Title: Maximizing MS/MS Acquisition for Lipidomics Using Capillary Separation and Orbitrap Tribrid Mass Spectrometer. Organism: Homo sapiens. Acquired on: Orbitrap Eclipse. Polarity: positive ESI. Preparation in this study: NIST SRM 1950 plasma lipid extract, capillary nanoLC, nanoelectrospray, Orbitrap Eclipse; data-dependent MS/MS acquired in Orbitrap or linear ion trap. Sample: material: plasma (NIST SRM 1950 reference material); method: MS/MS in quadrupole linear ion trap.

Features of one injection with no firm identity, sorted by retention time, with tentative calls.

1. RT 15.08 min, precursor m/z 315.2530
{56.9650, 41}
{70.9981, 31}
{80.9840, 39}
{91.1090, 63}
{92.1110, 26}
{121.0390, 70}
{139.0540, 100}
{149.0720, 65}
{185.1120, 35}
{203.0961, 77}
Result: No annotation.

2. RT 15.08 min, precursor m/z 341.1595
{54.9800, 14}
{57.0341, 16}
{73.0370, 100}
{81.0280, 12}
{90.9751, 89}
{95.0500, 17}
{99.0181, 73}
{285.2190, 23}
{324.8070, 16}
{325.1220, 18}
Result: Not annotated.

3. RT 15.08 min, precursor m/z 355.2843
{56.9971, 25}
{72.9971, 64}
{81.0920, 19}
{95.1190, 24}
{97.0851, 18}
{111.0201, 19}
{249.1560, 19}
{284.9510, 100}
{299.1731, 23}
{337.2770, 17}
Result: Ion formula probably C21H39O4+. Some main peaks are unassigned, so the spectrum may be mixed.

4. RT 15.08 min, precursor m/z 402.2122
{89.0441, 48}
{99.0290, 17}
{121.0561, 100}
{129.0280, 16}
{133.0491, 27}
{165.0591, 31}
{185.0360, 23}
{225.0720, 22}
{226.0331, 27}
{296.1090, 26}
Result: Likely siloxane background ion. A better scan would help confirm this. (p = 0.93)

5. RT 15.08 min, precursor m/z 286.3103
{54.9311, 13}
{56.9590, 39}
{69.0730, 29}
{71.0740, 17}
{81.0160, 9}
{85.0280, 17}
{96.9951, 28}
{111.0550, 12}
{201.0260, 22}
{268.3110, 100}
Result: Ion formula probably C18H40NO+. Some main peaks are unassigned, so the spectrum may be mixed.

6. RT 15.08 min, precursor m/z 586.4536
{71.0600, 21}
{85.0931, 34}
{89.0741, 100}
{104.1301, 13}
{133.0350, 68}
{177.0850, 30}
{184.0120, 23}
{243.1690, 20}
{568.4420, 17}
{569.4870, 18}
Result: Precursor loses H2O to 568.4420.

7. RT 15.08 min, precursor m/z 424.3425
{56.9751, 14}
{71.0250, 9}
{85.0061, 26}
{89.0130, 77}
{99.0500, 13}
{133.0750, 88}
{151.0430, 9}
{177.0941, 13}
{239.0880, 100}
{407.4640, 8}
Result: Composition C25H46NO4+; not identified further. A better scan would help confirm this. Some main peaks are unassigned, so the spectrum may be mixed.

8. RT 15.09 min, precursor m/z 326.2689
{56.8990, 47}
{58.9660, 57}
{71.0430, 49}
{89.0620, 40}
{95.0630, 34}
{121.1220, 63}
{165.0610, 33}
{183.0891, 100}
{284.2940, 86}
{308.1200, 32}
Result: Not annotated.

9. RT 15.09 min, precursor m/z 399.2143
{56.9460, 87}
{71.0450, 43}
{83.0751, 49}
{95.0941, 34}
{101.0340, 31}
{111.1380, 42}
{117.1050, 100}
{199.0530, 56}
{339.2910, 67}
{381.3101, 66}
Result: No annotation.

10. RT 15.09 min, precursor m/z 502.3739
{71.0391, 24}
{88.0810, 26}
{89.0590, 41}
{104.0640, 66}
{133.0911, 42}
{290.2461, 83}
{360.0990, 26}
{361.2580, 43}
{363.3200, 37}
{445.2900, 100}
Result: Ion formula probably C27H52NO7+. Some main peaks are unassigned, so the spectrum may be mixed.

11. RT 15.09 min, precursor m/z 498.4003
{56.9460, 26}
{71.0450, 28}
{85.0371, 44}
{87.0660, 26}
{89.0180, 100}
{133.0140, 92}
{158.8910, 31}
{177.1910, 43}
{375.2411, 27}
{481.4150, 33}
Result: Composition C25H56NO8+; not identified further. A better scan would help confirm this. Some main peaks are unassigned, so the spectrum may be mixed.

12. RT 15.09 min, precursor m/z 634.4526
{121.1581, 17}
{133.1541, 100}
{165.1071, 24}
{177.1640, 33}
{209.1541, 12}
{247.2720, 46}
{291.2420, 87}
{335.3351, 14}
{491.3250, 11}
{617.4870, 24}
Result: Composition C33H64NO10+; not identified further. A better scan would help confirm this. Some main peaks are unassigned, so the spectrum may be mixed.

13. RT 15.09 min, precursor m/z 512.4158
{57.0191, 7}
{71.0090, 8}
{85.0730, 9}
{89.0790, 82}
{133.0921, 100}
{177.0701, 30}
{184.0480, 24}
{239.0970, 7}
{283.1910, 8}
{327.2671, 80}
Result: Composition C26H58NO8+; not identified further. A better scan would help confirm this. Some main peaks are unassigned, so the spectrum may be mixed.

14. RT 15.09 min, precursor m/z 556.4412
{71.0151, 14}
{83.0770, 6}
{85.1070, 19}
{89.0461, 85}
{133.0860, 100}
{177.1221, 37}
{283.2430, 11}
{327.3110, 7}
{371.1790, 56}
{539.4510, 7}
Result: Ion formula probably C28H62NO9+. (p = 0.90)

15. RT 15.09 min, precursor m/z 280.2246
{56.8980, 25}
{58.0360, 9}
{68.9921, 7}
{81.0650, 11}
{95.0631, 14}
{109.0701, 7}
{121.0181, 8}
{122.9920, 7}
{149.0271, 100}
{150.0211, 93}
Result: Ion formula probably C15H31NNaO2+. This ion alone may not settle the call. Some main peaks are unassigned, so the spectrum may be mixed.

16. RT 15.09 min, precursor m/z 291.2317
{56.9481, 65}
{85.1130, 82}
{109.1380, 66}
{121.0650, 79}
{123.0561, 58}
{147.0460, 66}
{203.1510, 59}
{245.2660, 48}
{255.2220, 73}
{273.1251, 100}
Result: Ion formula probably C19H31O2+. Some main peaks are unassigned, so the spectrum may be mixed.

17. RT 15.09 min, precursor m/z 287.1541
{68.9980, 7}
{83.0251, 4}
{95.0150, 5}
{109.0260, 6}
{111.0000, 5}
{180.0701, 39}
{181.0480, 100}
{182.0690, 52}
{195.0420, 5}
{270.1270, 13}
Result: Precursor loses NH3 to 270.1270. Ion formula probably C20H19N2+. A better scan would help confirm this. Some main peaks are unassigned, so the spectrum may be mixed.

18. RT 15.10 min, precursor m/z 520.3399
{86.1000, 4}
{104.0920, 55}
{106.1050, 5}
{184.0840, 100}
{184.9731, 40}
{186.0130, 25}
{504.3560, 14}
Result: Composition C26H51NO7P+; not identified further. A better scan would help confirm this. Some main peaks are unassigned, so the spectrum may be mixed.

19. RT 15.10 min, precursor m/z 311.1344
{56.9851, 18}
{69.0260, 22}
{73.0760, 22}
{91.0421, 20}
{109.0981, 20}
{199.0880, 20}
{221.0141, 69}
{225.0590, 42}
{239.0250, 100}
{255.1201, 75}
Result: Likely metal adduct ion. A better scan would help confirm this. (p = 0.85)

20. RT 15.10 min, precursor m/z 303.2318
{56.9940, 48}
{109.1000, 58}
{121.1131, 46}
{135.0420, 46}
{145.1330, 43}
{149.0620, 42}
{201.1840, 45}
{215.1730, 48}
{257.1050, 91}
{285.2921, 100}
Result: Ion formula probably C20H31O2+. Some main peaks are unassigned, so the spectrum may be mixed.

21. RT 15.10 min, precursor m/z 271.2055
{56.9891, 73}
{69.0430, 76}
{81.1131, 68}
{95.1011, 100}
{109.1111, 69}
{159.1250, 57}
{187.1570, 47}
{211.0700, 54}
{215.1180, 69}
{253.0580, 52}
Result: Unknown.

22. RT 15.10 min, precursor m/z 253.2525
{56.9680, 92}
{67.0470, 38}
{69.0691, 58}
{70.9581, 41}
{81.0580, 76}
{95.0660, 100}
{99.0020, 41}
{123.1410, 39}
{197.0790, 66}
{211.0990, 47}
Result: Not annotated.

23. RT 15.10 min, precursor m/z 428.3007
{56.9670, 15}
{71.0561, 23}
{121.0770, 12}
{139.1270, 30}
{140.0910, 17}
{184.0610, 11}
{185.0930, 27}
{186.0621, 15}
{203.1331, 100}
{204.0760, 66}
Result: Ion formula probably C23H42NO6+. A better scan would help confirm this. Some main peaks are unassigned, so the spectrum may be mixed.

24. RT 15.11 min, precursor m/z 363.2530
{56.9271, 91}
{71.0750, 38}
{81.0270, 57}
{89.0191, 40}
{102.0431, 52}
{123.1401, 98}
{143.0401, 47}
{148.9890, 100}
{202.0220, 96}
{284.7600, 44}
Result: Ion formula probably C22H35O4+. Some main peaks are unassigned, so the spectrum may be mixed.

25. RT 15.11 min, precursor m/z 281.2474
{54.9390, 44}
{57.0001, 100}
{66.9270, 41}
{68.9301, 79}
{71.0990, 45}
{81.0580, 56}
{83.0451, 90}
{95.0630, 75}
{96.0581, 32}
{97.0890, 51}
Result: Ion formula probably C18H33O2+. Some main peaks are unassigned, so the spectrum may be mixed.

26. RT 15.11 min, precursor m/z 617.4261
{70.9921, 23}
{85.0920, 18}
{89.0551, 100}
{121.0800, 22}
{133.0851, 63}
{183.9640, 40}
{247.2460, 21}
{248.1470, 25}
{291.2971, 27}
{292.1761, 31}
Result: Ion formula probably C33H61O10+. Some main peaks are unassigned, so the spectrum may be mixed.

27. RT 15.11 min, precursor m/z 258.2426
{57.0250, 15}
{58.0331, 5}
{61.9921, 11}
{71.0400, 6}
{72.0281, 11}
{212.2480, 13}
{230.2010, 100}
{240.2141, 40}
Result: Ion formula probably C15H32NO2+. Some main peaks are unassigned, so the spectrum may be mixed.

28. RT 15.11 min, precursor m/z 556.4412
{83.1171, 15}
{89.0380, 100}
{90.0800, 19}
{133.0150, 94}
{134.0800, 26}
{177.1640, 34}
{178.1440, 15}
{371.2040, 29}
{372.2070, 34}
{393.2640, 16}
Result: Ion formula probably C28H62NO9+. A better scan would help confirm this.

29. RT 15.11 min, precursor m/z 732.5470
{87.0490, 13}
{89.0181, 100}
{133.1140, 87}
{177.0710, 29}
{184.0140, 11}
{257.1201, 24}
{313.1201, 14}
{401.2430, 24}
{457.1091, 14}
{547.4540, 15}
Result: Composition C36H78NO13+; not identified further. A better scan would help confirm this. Some main peaks are unassigned, so the spectrum may be mixed.

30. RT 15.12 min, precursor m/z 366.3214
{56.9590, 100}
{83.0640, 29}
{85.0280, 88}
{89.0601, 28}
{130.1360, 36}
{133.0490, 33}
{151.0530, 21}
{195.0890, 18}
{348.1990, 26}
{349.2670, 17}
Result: Ion formula probably C19H44NO5+. A better scan would help confirm this.
